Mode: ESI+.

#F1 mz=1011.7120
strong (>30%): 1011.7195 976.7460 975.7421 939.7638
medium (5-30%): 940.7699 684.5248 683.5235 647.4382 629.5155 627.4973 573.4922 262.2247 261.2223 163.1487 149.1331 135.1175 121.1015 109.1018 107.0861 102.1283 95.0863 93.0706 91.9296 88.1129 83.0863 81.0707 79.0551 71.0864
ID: Neutral losses: HCl to 975.7421. Small ions: 163.1487 C12H19+, 149.1331 C11H17+, 135.1175 C10H15+, 121.1015 C9H13+, 109.1018 C8H13+, 107.0861 C8H11+, 102.1283 C6H16N+, 95.0863 C7H11+, 93.0706 C7H9+, 88.1129 C5H14N+, 83.0863 C6H11+, 81.0707 C6H9+, 79.0551 C6H7+, 71.0864 C5H11+. Formula: undetermined. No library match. tR 908 s.

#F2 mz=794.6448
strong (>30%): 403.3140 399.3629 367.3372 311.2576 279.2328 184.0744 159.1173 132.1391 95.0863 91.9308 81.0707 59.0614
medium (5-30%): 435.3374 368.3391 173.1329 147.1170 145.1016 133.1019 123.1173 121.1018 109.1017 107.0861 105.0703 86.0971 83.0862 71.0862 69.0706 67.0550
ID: Small ions: 159.1173 C12H15+, 145.1016 C11H13+, 133.1019 C10H13+, 132.1391 C7H18NO+, 123.1173 C9H15+, 121.1018 C9H13+, 109.1017 C8H13+, 107.0861 C8H11+, 105.0703 C8H9+, 95.0863 C7H11+, 86.0971 C5H12N+, 83.0862 C6H11+, 81.0707 C6H9+, 71.0862 C5H11+, 69.0706 C5H9+, 67.0550 C5H7+, 59.0614 C2H7N2+. Formula: undetermined. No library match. tR 914 s.

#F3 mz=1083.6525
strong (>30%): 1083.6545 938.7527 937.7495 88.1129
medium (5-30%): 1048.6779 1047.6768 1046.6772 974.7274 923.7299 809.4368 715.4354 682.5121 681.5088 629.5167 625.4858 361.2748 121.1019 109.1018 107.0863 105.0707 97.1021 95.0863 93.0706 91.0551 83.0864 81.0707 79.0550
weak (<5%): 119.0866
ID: Neutral losses: HCl to 1047.6768. Small ions: 121.1019 C9H13+, 119.0866 C9H11+, 109.1018 C8H13+, 107.0863 C8H11+, 105.0707 C8H9+, 97.1021 C7H13+, 95.0863 C7H11+, 93.0706 C7H9+, 91.0551 C7H7+, 88.1129 C5H14N+, 83.0864 C6H11+, 81.0707 C6H9+, 79.0550 C6H7+. Commonly read as 91.0551 (benzyl or tropylium), though other structures fit. Formula: undetermined. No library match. tR 916 s.

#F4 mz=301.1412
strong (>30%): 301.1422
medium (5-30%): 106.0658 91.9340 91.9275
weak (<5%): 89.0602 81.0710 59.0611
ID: Best ion formula, uncertain: C16H22NaO4+. This scan alone may not settle the call. tR 918 s.

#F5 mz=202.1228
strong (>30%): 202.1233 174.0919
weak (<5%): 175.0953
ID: [M+H]+ of C13H15NO; best candidate, uncertain: 6-ethoxy-2,4-dimethylquinoline, CCOc1ccc2nc(C)cc(C)c2c1. tR 908 s.
Possible structures for C13H15NO [M+H]+ (probability): 6-ethoxy-2,4-dimethylquinoline, CCOc1ccc2nc(C)cc(C)c2c1 0.66; none of these 0.34
Peak formulas, by exact mass: 202.1233 C13H16NO+ precursor; 174.0919 C11H12NO+ loss of C2H4

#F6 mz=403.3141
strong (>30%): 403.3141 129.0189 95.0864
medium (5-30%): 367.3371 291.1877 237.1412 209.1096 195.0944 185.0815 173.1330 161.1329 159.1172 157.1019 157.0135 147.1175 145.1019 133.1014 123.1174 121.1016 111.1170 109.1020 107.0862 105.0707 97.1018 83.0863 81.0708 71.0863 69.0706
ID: Small ions: 161.1329 C12H17+, 159.1172 C12H15+, 157.1019 C12H13+, 147.1175 C11H15+, 145.1019 C11H13+, 133.1014 C10H13+, 123.1174 C9H15+, 121.1016 C9H13+, 111.1170 C8H15+, 109.1020 C8H13+, 107.0862 C8H11+, 105.0707 C8H9+, 97.1018 C7H13+, 95.0864 C7H11+, 83.0863 C6H11+, 81.0708 C6H9+, 71.0863 C5H11+, 69.0706 C5H9+. Formula: undetermined. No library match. tR 903 s.

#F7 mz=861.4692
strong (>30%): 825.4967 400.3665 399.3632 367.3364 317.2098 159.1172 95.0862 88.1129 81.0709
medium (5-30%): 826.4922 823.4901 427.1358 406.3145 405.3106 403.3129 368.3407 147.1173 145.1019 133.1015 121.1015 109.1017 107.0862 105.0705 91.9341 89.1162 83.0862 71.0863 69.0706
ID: Neutral losses: HCl to 825.4967. Small ions: 159.1172 C12H15+, 147.1173 C11H15+, 145.1019 C11H13+, 133.1015 C10H13+, 121.1015 C9H13+, 109.1017 C8H13+, 107.0862 C8H11+, 105.0705 C8H9+, 95.0862 C7H11+, 88.1129 C5H14N+, 83.0862 C6H11+, 81.0709 C6H9+, 71.0863 C5H11+, 69.0706 C5H9+. Formula: undetermined. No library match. tR 905 s.

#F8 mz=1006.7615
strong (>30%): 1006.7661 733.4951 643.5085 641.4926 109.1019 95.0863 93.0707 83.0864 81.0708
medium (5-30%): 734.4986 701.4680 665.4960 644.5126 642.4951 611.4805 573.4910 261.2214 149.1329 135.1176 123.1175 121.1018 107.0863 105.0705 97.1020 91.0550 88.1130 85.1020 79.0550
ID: Small ions: 149.1329 C11H17+, 135.1176 C10H15+, 123.1175 C9H15+, 121.1018 C9H13+, 109.1019 C8H13+, 107.0863 C8H11+, 105.0705 C8H9+, 97.1020 C7H13+, 95.0863 C7H11+, 93.0707 C7H9+, 91.0550 C7H7+, 88.1130 C5H14N+, 85.1020 C6H13+, 83.0864 C6H11+, 81.0708 C6H9+, 79.0550 C6H7+. Commonly read as 91.0550 (benzyl or tropylium), though other structures fit. Formula: undetermined. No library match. tR 915 s.

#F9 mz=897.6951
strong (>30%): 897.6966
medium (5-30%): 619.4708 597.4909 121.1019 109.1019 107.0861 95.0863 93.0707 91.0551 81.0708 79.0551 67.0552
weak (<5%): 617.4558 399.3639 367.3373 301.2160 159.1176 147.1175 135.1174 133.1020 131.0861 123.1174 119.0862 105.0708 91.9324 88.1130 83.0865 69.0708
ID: Ion C57H94NaO6+, likely [M+Na]+ of C57H94O6; structure open. Class: Glycerolipids. tR 918 s.
Peak formulas, by exact mass: 897.6966 C57H94NaO6+ precursor; 619.4708 C39H64NaO4+; 617.4558 C39H62NaO4+; 301.2160 C18H30NaO2+; 159.1176 C12H15+; 147.1175 C11H15+; 135.1174 C10H15+; 133.1020 C10H13+; 131.0861 C10H11+; 123.1174 C9H15+; 121.1019 C9H13+; 119.0862 C9H11+; 109.1019 C8H13+; 107.0861 C8H11+; 105.0708 C8H9+; 95.0863 C7H11+; 93.0707 C7H9+; 91.0551 C7H7+; 83.0865 C6H11+; 81.0708 C6H9+; 79.0551 C6H7+; 69.0708 C5H9+; 67.0552 C5H7+

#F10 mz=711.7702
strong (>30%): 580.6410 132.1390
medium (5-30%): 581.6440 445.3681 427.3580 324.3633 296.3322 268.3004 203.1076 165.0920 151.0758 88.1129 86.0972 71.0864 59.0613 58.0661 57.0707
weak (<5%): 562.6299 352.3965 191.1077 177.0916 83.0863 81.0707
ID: Small ions: 132.1390 C7H18NO+, 88.1129 C5H14N+, 86.0972 C5H12N+, 71.0864 C5H11+, 59.0613 C2H7N2+, 58.0661 C3H8N+, 57.0707 C4H9+. Formula: undetermined. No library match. tR 907 s.

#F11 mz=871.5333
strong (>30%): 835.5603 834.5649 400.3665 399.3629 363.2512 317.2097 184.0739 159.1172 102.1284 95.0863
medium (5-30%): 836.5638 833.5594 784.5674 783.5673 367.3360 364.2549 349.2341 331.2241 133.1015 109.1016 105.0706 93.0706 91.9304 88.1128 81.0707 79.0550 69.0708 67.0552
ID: Neutral losses: HCl to 835.5603. Small ions: 159.1172 C12H15+, 133.1015 C10H13+, 109.1016 C8H13+, 105.0706 C8H9+, 102.1284 C6H16N+, 95.0863 C7H11+, 93.0706 C7H9+, 88.1128 C5H14N+, 81.0707 C6H9+, 79.0550 C6H7+, 69.0708 C5H9+, 67.0552 C5H7+. Formula: undetermined. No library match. tR 921 s.

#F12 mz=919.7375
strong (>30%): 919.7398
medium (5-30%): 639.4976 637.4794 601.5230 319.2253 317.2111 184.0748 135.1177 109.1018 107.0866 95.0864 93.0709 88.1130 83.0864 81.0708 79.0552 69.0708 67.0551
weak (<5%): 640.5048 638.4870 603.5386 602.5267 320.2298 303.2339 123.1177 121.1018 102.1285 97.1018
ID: Best ion formula, uncertain: C57H100NaO7+. tR 908 s.
Peak formulas, by exact mass: 919.7398 C57H100NaO7+ precursor; 640.5048 C39H69NaO5+•; 639.4976 C39H68NaO5+; 319.2253 C18H32NaO3+; 303.2339 C20H31O2+; 184.0748 C9H12O4+•; 135.1177 C10H15+; 123.1177 C9H15+; 121.1018 C9H13+; 109.1018 C8H13+; 107.0866 C8H11+; 97.1018 C7H13+; 95.0864 C7H11+; 93.0709 C7H9+; 83.0864 C6H11+; 81.0708 C6H9+; 79.0552 C6H7+; 69.0708 C5H9+; 67.0551 C5H7+

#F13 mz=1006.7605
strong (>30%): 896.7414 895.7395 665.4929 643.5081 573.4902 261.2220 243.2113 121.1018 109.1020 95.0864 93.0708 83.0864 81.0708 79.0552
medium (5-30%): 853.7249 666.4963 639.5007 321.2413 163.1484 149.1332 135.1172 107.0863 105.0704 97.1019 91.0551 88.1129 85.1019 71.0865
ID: Small ions: 149.1332 C11H17+, 135.1172 C10H15+, 121.1018 C9H13+, 109.1020 C8H13+, 107.0863 C8H11+, 105.0704 C8H9+, 97.1019 C7H13+, 95.0864 C7H11+, 93.0708 C7H9+, 91.0551 C7H7+, 88.1129 C5H14N+, 85.1019 C6H13+, 83.0864 C6H11+, 81.0708 C6H9+, 79.0552 C6H7+, 71.0865 C5H11+. Commonly read as 91.0551 (benzyl or tropylium), though other structures fit. Formula: undetermined. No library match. tR 906 s.

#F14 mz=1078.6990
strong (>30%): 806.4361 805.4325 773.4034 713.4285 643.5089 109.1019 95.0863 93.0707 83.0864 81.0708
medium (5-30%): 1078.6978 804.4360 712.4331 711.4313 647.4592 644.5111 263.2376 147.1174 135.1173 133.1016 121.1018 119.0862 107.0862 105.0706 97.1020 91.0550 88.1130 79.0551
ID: Small ions: 147.1174 C11H15+, 135.1173 C10H15+, 133.1016 C10H13+, 121.1018 C9H13+, 119.0862 C9H11+, 109.1019 C8H13+, 107.0862 C8H11+, 105.0706 C8H9+, 97.1020 C7H13+, 95.0863 C7H11+, 93.0707 C7H9+, 91.0550 C7H7+, 88.1130 C5H14N+, 83.0864 C6H11+, 81.0708 C6H9+, 79.0551 C6H7+. Commonly read as 91.0550 (benzyl or tropylium), though other structures fit. Formula: undetermined. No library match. tR 913 s.

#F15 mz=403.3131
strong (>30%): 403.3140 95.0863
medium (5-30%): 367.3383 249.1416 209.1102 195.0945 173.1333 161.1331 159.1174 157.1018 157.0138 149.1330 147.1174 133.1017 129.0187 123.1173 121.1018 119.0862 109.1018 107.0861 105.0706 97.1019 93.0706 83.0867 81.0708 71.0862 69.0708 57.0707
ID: Neutral losses: HCl to 367.3383. Small ions: 173.1333 C13H17+, 161.1331 C12H17+, 159.1174 C12H15+, 157.1018 C12H13+, 149.1330 C11H17+, 147.1174 C11H15+, 133.1017 C10H13+, 123.1173 C9H15+, 121.1018 C9H13+, 119.0862 C9H11+, 109.1018 C8H13+, 107.0861 C8H11+, 105.0706 C8H9+, 97.1019 C7H13+, 95.0863 C7H11+, 93.0706 C7H9+, 83.0867 C6H11+, 81.0708 C6H9+, 71.0862 C5H11+, 69.0708 C5H9+, 57.0707 C4H9+. Formula: undetermined. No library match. tR 921 s.

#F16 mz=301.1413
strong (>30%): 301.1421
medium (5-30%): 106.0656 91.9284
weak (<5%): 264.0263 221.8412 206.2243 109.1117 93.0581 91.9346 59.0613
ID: Best ion formula, uncertain: C16H22NaO4+. This scan alone may not settle the call. tR 909 s.

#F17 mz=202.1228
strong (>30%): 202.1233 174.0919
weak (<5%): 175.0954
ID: [M+H]+ of C13H15NO; best candidate, uncertain: 6-ethoxy-2,4-dimethylquinoline, CCOc1ccc2nc(C)cc(C)c2c1. Class: Quinolines and derivatives. tR 917 s.
Possible structures for C13H15NO [M+H]+ (probability): 6-ethoxy-2,4-dimethylquinoline, CCOc1ccc2nc(C)cc(C)c2c1 0.67; none of these 0.33
Peak formulas, by exact mass: 202.1233 C13H16NO+ precursor; 174.0919 C11H12NO+ loss of C2H4

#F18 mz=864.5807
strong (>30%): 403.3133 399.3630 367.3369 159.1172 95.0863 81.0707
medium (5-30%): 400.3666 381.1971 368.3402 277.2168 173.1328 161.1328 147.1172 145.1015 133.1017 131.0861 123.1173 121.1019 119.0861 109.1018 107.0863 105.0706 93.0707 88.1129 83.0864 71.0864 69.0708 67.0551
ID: Small ions: 161.1328 C12H17+, 159.1172 C12H15+, 147.1172 C11H15+, 145.1015 C11H13+, 133.1017 C10H13+, 131.0861 C10H11+, 123.1173 C9H15+, 121.1019 C9H13+, 119.0861 C9H11+, 109.1018 C8H13+, 107.0863 C8H11+, 105.0706 C8H9+, 95.0863 C7H11+, 93.0707 C7H9+, 88.1129 C5H14N+, 83.0864 C6H11+, 81.0707 C6H9+, 71.0864 C5H11+, 69.0708 C5H9+, 67.0551 C5H7+. Formula: undetermined. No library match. tR 921 s.

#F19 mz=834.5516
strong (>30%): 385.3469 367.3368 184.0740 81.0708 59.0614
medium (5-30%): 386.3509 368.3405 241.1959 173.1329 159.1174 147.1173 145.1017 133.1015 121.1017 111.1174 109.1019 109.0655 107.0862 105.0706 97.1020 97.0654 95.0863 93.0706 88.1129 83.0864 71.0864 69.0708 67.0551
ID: Small ions: 159.1174 C12H15+, 147.1173 C11H15+, 145.1017 C11H13+, 133.1015 C10H13+, 121.1017 C9H13+, 111.1174 C8H15+, 109.1019 C8H13+, 107.0862 C8H11+, 105.0706 C8H9+, 97.1020 C7H13+, 95.0863 C7H11+, 93.0706 C7H9+, 88.1129 C5H14N+, 83.0864 C6H11+, 81.0708 C6H9+, 71.0864 C5H11+, 69.0708 C5H9+, 67.0551 C5H7+, 59.0614 C2H7N2+. Formula: undetermined. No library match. tR 912 s.

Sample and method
Source: Homo sapiens
MS platform: Q-Exactive
Study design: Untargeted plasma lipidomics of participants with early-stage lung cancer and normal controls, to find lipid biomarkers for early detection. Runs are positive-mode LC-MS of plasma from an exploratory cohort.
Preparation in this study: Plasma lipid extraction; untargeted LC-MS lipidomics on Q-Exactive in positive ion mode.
Material: plasma
Method: positive mode LC-MS, Q-Exactive
Clinical group: early-stage lung cancer
Project: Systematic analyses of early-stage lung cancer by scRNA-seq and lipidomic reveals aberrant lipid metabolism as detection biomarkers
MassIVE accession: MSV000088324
